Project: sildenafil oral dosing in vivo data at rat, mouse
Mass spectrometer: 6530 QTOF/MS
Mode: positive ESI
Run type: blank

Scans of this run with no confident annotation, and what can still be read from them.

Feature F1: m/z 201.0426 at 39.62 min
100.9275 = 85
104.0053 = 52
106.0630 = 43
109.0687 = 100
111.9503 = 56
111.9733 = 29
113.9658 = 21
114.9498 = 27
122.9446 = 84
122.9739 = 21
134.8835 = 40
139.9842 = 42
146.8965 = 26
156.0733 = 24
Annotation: Likely inorganic or metal-containing ion.

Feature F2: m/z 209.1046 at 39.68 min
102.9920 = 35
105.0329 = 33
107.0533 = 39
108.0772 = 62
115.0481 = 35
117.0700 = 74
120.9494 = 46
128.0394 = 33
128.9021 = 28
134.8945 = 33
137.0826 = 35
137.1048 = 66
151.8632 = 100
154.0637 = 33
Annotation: Fragments with one fitting formula: 117.0700 C9H9+.

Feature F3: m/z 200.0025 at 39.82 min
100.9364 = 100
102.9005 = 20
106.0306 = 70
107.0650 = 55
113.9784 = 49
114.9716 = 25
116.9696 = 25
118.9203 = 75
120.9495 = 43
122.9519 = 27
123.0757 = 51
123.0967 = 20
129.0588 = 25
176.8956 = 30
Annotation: Likely inorganic or metal-containing ion.

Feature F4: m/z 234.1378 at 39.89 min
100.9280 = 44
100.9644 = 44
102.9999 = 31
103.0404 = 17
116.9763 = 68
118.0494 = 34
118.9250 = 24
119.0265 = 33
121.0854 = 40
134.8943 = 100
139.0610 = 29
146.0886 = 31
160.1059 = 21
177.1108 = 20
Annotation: No annotation.
